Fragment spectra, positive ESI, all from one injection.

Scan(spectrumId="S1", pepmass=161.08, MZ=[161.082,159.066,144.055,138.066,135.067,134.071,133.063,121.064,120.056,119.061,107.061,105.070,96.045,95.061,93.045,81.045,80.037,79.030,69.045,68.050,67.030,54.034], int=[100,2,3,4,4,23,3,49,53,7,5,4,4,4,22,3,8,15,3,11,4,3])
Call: Small ions: 107.061 C6H7N2+, 96.045 C5H6NO+, 95.061 C5H7N2+, 93.045 C5H5N2+, 81.045 C4H5N2+, 79.030 C4H3N2+, 69.045 C3H5N2+, 68.050 C4H6N+, 67.030 C3H3N2+. Formula: undetermined. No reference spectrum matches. RT = 10.2 min

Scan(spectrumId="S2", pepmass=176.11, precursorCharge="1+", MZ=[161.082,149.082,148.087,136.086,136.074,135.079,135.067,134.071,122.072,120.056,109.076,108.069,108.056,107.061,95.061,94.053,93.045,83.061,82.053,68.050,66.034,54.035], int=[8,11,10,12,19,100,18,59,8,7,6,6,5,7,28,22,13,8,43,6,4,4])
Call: Formula: undetermined. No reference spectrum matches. RT = 10.2 min

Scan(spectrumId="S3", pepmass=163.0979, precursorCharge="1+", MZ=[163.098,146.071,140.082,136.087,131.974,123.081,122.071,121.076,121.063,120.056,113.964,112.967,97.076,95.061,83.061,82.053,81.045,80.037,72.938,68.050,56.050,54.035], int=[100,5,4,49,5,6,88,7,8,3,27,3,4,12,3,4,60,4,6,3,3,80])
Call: Small ions: 146.071 C8H8N3+, 136.087 C7H10N3+, 123.081 C8H11O+, 122.071 C6H8N3+, 121.076 C7H9N2+, 95.061 C5H7N2+, 81.045 C4H5N2+. Formula: undetermined. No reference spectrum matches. RT = 10.3 min

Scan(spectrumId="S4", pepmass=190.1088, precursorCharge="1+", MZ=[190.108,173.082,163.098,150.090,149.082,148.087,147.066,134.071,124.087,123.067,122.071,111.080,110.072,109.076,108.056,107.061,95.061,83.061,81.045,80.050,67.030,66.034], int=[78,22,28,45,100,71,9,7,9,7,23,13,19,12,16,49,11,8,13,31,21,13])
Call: Small ions: 147.066 C7H7N4+, 123.067 C5H7N4+, 122.071 C6H8N3+, 110.072 C5H8N3+, 109.076 C6H9N2+, 108.056 C5H6N3+, 107.061 C6H7N2+, 95.061 C5H7N2+, 83.061 C4H7N2+, 81.045 C4H5N2+, 67.030 C3H3N2+. Formula: undetermined. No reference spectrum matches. RT = 10.3 min

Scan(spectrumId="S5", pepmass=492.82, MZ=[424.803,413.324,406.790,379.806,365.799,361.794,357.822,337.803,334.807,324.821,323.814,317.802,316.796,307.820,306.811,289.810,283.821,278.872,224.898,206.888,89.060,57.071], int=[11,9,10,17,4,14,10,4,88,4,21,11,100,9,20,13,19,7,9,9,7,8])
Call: Likely inorganic or metal-containing ion. RT = 10.3 min

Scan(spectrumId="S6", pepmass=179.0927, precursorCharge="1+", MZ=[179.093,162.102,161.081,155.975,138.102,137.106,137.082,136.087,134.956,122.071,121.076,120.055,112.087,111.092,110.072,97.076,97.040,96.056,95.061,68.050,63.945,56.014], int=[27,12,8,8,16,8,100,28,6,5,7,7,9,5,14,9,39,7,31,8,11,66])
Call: Small ions: 161.081 C7H13O4+, 137.082 C6H9N4+, 136.087 C7H10N3+, 122.071 C6H8N3+, 121.076 C7H9N2+, 112.087 C5H10N3+, 111.092 C6H11N2+, 110.072 C5H8N3+, 97.076 C5H9N2+, 97.040 C4H5N2O+, 96.056 C4H6N3+, 95.061 C5H7N2+, 68.050 C4H6N+. Formula: undetermined. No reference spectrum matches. RT = 10.3 min

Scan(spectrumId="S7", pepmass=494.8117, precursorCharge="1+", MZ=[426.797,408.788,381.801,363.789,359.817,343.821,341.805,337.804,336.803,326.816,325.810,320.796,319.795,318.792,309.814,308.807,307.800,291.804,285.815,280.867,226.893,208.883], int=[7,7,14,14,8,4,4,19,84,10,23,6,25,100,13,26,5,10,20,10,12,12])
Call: Likely inorganic or metal-containing ion. RT = 10.3 min

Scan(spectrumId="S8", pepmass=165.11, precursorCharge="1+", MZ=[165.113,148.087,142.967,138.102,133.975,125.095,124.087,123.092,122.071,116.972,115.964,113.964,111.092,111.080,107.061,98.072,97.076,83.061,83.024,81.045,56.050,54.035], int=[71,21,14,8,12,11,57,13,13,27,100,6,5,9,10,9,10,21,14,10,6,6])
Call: Small ions: 111.092 C6H11N2+, 98.072 C4H8N3+, 97.076 C5H9N2+, 83.061 C4H7N2+. Formula: undetermined. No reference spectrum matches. RT = 10.3 min

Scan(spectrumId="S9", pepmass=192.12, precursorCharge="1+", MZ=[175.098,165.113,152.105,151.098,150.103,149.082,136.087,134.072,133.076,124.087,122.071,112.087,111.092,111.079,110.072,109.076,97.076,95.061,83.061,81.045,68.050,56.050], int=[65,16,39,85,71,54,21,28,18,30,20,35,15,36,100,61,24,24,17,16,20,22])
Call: Formula: undetermined. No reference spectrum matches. RT = 10.3 min

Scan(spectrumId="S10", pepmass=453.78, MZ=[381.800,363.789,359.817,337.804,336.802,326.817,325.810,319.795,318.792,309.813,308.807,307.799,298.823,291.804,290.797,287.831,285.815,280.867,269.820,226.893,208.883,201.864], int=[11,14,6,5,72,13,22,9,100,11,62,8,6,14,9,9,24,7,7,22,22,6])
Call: Likely inorganic or metal-containing ion. RT = 10.3 min

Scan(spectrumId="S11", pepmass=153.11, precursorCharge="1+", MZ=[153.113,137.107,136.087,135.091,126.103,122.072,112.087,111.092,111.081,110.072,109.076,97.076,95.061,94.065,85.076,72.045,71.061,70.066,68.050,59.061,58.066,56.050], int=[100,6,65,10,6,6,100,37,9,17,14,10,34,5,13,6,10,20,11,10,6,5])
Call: Small ions: 85.076 C4H9N2+, 71.061 C3H7N2+, 70.066 C4H8N+, 58.066 C3H8N+. Formula: undetermined. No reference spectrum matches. RT = 10.3 min

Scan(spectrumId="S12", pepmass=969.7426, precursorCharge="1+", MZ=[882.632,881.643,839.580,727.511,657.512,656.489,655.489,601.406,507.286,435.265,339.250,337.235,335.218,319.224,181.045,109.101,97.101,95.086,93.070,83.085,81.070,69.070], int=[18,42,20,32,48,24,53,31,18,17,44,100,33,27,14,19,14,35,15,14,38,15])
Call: Small ions: 97.101 C7H13+, 95.086 C7H11+, 93.070 C7H9+, 83.085 C6H11+, 81.070 C6H9+, 69.070 C5H9+. Formula: undetermined. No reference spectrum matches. RT = 10.3 min

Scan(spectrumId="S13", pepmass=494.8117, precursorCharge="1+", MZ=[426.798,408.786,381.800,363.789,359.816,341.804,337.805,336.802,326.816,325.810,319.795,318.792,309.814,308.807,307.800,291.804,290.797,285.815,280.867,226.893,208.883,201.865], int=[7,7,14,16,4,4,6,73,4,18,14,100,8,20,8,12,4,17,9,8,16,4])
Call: Likely inorganic or metal-containing ion. RT = 10.3 min

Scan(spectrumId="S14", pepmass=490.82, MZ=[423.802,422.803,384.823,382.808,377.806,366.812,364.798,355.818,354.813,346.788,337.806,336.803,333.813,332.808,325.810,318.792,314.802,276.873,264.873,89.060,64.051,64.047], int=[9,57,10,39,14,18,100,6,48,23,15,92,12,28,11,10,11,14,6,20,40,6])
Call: Likely inorganic or metal-containing ion. RT = 10.3 min

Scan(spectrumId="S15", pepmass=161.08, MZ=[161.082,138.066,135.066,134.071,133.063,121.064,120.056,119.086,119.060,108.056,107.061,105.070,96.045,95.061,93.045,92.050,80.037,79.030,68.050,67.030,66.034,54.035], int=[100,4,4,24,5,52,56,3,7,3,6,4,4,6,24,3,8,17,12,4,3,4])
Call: Small ions: 108.056 C5H6N3+, 107.061 C6H7N2+, 96.045 C5H6NO+, 95.061 C5H7N2+, 93.045 C5H5N2+, 92.050 C6H6N+, 79.030 C4H3N2+, 68.050 C4H6N+, 67.030 C3H3N2+. Formula: undetermined. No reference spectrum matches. RT = 10.3 min

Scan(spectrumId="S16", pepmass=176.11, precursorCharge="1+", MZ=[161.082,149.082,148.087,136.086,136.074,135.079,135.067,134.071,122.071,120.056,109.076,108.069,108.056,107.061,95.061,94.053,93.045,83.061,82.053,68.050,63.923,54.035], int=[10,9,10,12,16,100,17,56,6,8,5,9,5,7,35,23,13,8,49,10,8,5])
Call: Formula: undetermined. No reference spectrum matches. RT = 10.3 min

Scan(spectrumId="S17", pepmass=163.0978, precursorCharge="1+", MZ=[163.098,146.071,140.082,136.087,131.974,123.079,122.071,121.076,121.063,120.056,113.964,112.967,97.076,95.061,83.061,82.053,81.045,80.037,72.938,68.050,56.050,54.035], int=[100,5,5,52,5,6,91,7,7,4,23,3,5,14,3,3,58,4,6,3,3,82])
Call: Small ions: 146.071 C8H8N3+, 136.087 C7H10N3+, 122.071 C6H8N3+, 121.076 C7H9N2+, 95.061 C5H7N2+, 81.045 C4H5N2+. Formula: undetermined. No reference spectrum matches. RT = 10.3 min

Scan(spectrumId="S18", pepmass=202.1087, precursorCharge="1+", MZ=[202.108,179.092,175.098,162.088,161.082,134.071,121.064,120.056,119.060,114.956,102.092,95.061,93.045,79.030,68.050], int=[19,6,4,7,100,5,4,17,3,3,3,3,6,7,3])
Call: Small ions: 134.071 C7H8N3+, 120.056 C6H6N3+, 93.045 C5H5N2+, 79.030 C4H3N2+. Formula: undetermined. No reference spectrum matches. RT = 10.3 min

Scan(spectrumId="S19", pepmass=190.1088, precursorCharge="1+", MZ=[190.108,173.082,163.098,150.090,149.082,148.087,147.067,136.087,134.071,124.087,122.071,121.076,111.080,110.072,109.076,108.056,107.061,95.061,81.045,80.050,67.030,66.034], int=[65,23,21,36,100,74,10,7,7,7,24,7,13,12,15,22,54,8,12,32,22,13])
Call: Small ions: 173.082 C9H9N4+, 163.098 C8H11N4+, 147.067 C7H7N4+, 136.087 C7H10N3+, 122.071 C6H8N3+, 121.076 C7H9N2+, 110.072 C5H8N3+, 109.076 C6H9N2+, 108.056 C5H6N3+, 107.061 C6H7N2+, 95.061 C5H7N2+, 81.045 C4H5N2+, 67.030 C3H3N2+. Formula: undetermined. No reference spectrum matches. RT = 10.3 min

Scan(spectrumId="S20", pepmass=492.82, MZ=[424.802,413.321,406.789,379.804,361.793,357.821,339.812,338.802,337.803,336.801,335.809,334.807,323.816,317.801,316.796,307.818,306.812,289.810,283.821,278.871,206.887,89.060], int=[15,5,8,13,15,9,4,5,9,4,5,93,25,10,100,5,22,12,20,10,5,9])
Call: Likely inorganic or metal-containing ion. RT = 10.3 min

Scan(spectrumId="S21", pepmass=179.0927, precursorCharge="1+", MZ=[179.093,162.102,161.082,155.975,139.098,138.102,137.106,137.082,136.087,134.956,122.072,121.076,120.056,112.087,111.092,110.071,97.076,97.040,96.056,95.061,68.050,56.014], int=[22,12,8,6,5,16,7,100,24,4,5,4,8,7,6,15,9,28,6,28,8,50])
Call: Small ions: 161.082 C8H9N4+, 137.082 C6H9N4+, 136.087 C7H10N3+, 122.072 C6H8N3+, 120.056 C6H6N3+, 112.087 C5H10N3+, 111.092 C6H11N2+, 110.071 C5H8N3+, 97.076 C5H9N2+, 97.040 C4H5N2O+, 96.056 C4H6N3+, 95.061 C5H7N2+, 68.050 C4H6N+. Formula: undetermined. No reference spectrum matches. RT = 10.3 min

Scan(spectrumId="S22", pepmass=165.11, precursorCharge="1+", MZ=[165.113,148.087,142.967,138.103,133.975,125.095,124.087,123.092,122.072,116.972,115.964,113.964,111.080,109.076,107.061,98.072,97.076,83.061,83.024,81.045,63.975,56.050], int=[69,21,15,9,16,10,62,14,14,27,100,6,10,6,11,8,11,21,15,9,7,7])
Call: Small ions: 98.072 C4H8N3+, 97.076 C5H9N2+, 83.061 C4H7N2+. Formula: undetermined. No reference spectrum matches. RT = 10.3 min

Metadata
Species: Euphorbiaceae
Mass spectrometer: Q-Exactive Plus
Preparation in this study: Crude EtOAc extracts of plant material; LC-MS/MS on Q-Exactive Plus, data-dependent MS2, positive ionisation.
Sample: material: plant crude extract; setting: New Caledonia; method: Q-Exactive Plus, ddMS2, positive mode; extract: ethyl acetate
Study: New Caledonian Euphorbiaceae part2
MassIVE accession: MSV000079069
